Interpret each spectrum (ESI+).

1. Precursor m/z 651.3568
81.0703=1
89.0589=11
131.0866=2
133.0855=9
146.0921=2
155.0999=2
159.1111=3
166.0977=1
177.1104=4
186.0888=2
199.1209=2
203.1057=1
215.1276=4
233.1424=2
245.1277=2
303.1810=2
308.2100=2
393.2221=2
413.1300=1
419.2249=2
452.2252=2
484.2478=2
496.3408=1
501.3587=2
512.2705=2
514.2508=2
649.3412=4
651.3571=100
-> C29H56NaO14+; most likely C29H56O14 as [M+Na]+. No structure assigned. Another ion of the same compound would help confirm this. RT 168 s.
Peak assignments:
81.0703 = C6H9+
89.0589 = C4H9O2+
133.0855 = C6H13O3+
166.0977 = C10H14O2+•
203.1057 = C13H15O2+
215.1276 = C11H19O4+
303.1810 = C15H27O6+
413.1300 = C15H25O13+
496.3408 = C28H48O7+•
651.3571 = precursor

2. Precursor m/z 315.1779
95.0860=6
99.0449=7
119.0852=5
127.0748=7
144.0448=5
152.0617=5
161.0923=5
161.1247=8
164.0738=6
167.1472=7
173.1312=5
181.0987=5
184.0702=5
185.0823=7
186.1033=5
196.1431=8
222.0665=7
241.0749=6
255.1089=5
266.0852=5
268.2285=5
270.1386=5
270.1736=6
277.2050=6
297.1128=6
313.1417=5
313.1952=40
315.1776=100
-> By mass alone: 119.0852 C9H11+, 99.0449 C5H7O2+, 95.0860 C7H11+. Formula: undetermined. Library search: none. RT 169 s.

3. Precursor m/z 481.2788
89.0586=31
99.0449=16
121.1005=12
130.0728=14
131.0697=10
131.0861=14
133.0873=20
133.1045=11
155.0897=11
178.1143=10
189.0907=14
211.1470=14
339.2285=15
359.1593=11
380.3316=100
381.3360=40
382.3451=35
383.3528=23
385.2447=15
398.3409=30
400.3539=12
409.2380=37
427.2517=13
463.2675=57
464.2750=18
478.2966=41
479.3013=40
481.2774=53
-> Best ion formula, uncertain: C26H41O8+. This scan alone may not settle the call. Much of the strong signal is not assigned to this ion. RT 169 s.

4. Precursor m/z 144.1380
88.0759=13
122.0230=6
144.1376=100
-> C8H18NO+; most likely C8H17NO as [M+H]+. No structure assigned. This scan alone may not settle the call. RT 170 s.
Peak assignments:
88.0759 = C4H10NO+ (loss of C4H8)
144.1376 = precursor
Ranked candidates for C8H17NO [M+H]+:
Octanamide, CCCCCCCC(N)=O, p=0.23
N-butylbutanamide, CCCCNC(=O)CCC, p=0.08
none of these, p=0.69

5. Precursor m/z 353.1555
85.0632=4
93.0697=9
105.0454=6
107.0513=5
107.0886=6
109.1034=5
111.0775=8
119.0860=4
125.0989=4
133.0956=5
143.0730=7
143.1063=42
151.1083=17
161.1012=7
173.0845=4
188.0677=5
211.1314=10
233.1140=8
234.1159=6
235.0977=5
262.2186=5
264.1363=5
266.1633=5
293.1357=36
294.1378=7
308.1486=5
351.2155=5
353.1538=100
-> Best ion formula, uncertain: C16H26NaO7+. This scan alone may not settle the call. RT 170 s.
Peak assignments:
93.0697 = C7H9+
111.0775 = C5H12NaO+
119.0860 = C9H11+
143.1063 = C8H15O2+
151.1083 = C8H16NaO+
233.1140 = C12H18NaO3+
235.0977 = C13H15O4+
264.1363 = C15H20O4+•
293.1357 = C14H22NaO5+ (loss of C2H4O2)
353.1538 = precursor

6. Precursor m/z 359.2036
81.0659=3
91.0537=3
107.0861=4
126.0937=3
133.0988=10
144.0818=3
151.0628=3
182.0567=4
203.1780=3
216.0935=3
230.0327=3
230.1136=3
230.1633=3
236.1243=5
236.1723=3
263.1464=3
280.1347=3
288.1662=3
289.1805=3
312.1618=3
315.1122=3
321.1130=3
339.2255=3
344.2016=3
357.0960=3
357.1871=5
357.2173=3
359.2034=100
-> Best ion formula, uncertain: C22H31O2S+. This scan alone may not settle the call. RT 170 s.

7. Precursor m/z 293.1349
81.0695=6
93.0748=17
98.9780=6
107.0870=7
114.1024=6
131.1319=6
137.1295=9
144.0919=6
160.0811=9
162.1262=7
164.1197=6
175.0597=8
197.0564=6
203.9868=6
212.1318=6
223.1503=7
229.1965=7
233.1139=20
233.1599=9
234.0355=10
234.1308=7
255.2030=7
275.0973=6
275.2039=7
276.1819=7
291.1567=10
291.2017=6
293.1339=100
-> Best ion formula, uncertain: C14H22NaO5+. This scan alone may not settle the call. RT 170 s.

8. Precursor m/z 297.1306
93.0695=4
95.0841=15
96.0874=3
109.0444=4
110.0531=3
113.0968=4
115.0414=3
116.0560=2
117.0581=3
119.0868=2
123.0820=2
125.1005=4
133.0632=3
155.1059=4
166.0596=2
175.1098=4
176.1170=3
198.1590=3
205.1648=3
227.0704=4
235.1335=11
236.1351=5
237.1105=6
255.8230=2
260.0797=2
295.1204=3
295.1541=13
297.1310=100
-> Best ion formula, uncertain: C13H22NaO6+. RT 174 s.

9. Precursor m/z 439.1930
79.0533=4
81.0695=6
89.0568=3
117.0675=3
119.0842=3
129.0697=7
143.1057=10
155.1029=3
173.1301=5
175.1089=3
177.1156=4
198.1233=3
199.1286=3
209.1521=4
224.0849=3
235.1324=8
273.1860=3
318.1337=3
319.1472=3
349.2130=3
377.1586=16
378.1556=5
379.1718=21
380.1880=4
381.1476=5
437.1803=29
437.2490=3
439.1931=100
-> Best ion formula, uncertain: C20H32NaO9+. RT 175 s.

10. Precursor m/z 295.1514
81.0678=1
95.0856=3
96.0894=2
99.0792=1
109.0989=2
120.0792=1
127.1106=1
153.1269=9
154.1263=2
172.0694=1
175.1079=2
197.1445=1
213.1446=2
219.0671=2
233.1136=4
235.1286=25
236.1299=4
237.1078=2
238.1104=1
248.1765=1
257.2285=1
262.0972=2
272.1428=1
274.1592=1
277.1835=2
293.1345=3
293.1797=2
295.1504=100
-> C14H24NaO5+; most likely C14H24O5 as [M+Na]+. No structure assigned. RT 176 s.
Peak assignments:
95.0856 = C7H11+
127.1106 = C8H15O+
153.1269 = C10H17O+
175.1079 = C10H16NaO+
213.1446 = C10H22NaO3+ (loss of C4H2O2)
233.1136 = C12H18NaO3+ (loss of C2H6O2)
235.1286 = C12H20NaO3+ (loss of C2H4O2)
237.1078 = C11H18NaO4+ (loss of C3H6O)
295.1504 = precursor
Ranked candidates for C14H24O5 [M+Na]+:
CC(=O)OC1CC(C(C)(C)O)C(OC(C)=O)CC1C, p=0.31
CC(=O)OCC(C)C1OCC(OC(C)=O)C(C)C1C, p=0.05
CCC1(C(C)C)OC(OC(C)=O)C(OC(C)=O)C1C, p=0.05
[(3R,4S)-2-acetyloxy-4,5,5-triethyloxolan-3-yl] acetate, CCC1C(OC(C)=O)C(OC(C)=O)OC1(CC)CC, p=0.04
none of these, p=0.55

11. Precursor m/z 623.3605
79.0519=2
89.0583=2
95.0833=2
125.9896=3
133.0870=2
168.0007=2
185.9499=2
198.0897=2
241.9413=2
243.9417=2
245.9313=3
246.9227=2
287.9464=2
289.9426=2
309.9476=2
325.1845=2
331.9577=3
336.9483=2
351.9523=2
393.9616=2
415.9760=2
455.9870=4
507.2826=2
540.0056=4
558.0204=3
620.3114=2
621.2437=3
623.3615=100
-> Best ion formula, uncertain: C30H55O13+. This scan alone may not settle the call. RT 177 s.

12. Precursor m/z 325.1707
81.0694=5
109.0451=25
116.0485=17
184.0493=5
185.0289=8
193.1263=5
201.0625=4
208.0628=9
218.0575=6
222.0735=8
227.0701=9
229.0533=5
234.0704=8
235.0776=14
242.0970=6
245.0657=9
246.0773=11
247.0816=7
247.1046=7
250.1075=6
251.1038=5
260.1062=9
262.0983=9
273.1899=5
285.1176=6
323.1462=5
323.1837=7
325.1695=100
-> Tentatively Citalopram, CN(C)CCCC1(c2ccc(F)cc2)OCc2cc(C#N)ccc21 (C20H21FN2O, [M+H]+). RT 179 s.

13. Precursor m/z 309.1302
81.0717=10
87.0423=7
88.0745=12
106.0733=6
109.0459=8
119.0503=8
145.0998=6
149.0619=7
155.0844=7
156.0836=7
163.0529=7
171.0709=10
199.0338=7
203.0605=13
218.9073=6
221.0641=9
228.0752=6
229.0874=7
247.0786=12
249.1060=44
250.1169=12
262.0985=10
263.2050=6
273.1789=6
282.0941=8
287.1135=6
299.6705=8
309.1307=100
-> Best ion formula, uncertain: C14H22NaO6+. This scan alone may not settle the call. RT 180 s.

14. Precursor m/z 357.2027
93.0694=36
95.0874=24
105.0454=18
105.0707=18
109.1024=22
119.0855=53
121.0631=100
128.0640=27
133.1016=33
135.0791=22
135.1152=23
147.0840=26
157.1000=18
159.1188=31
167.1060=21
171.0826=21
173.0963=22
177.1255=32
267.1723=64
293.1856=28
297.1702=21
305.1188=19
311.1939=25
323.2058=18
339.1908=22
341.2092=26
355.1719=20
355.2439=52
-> Best ion formula, uncertain: C20H30NaO4+. This scan alone may not settle the call. RT 180 s.
Peak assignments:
93.0694 = C7H9+
105.0707 = C8H9+
119.0855 = C9H11+
121.0631 = C6H10NaO+
133.1016 = C10H13+
157.1000 = C12H13+
167.1060 = C10H15O2+
173.0963 = C12H13O+
177.1255 = C10H18NaO+
293.1856 = C19H26NaO+ (loss of CH2O2 + H2O)
339.1908 = C20H28NaO3+ (loss of H2O)

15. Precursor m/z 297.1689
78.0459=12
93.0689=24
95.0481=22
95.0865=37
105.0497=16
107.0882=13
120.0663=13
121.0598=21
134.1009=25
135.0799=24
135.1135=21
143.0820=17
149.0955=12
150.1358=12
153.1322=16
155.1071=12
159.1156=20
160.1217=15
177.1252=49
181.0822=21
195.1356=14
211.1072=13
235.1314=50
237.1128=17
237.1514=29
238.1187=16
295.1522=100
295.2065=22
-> Ion formula C16H25O5+; adduct and structure open. RT 181 s.

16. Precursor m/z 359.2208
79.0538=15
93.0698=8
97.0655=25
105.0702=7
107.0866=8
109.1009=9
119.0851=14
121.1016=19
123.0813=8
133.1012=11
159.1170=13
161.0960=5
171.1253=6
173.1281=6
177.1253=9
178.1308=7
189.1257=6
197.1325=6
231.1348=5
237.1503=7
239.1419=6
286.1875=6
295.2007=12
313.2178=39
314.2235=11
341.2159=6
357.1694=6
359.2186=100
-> Ion formula C22H31O4+; adduct and structure open. This scan alone may not settle the call. RT 184 s.
Peak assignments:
79.0538 = C6H7+
93.0698 = C7H9+
97.0655 = C6H9O+
105.0702 = C8H9+
109.1009 = C8H13+
119.0851 = C9H11+
121.1016 = C9H13+
123.0813 = C8H11O+
133.1012 = C10H13+
159.1170 = C12H15+
161.0960 = C11H13O+
197.1325 = C15H17+
239.1419 = C17H19O+
313.2178 = C21H29O2+ (loss of CH2O2)
359.2186 = precursor
Ranked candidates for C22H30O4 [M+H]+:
Canrenoic acid, CC12CCC(=O)C=C1C=CC1C2CCC2(C)C1CCC2(O)CCC(=O)O, p=0.13
none of these, p=0.87

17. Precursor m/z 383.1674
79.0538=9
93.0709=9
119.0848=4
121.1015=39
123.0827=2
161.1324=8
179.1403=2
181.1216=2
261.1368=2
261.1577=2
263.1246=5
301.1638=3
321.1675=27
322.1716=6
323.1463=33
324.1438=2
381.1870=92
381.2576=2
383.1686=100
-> C17H28NaO8+; most likely C17H28O8 as [M+Na]+. No structure assigned. Class: Carboxylic acids and derivatives. RT 184 s.
Peak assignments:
79.0538 = C6H7+
119.0848 = C9H11+
121.1015 = C9H13+
161.1324 = C12H17+
263.1246 = C13H20NaO4+
321.1675 = C16H26NaO5+ (loss of CH2O3)
323.1463 = C15H24NaO6+ (loss of C2H4O2)
383.1686 = precursor
Ranked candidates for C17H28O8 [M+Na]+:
4,6,8-triacetyloxynonan-2-yl acetate, CC(=O)OC(C)CC(CC(CC(C)OC(C)=O)OC(C)=O)OC(C)=O, p=0.25
[5-acetyloxy-3,3-bis(2-acetyloxyethyl)pentyl] acetate, CC(=O)OCCC(CCOC(C)=O)(CCOC(C)=O)CCOC(C)=O, p=0.23
[(2R,3R,4R,5S)-3,4,5-triacetyloxynonan-2-yl] acetate, CCCCC(OC(C)=O)C(OC(C)=O)C(OC(C)=O)C(C)OC(C)=O, p=0.08
none of these, p=0.44

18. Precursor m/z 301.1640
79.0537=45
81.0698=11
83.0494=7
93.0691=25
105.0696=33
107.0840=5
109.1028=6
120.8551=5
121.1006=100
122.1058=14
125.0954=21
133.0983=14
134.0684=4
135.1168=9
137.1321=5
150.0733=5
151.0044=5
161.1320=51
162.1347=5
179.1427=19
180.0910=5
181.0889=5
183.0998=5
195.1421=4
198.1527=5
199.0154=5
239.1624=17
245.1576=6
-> C15H25O6+; most likely C15H24O6 as [M+H]+. No structure assigned. RT 185 s.
Peak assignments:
79.0537 = C6H7+
81.0698 = C6H9+
83.0494 = C5H7O+
93.0691 = C7H9+
105.0696 = C8H9+
121.1006 = C9H13+
125.0954 = C8H13O+
135.1168 = C10H15+
137.1321 = C10H17+
161.1320 = C12H17+
179.1427 = C12H19O+
239.1624 = C14H23O3+ (loss of CH2O3)

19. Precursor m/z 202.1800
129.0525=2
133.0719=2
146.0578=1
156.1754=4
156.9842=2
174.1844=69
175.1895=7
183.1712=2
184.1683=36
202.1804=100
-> C11H24NO2+; most likely C11H23NO2 as [M+H]+. No structure assigned. This scan alone may not settle the call. RT 186 s.
Peak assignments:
156.1754 = C10H22N+ (loss of CH2O2)
174.1844 = C10H24NO+ (loss of CO)
184.1683 = C11H22NO+ (loss of H2O)
202.1804 = precursor

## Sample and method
Sample origin: Homo sapiens
Acquired on: maXis
Preparation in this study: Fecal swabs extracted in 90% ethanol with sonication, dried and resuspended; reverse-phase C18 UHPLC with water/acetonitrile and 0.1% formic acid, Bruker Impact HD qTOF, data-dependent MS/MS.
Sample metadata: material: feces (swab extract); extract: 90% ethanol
Project: AMG 500 09202016
Keywords: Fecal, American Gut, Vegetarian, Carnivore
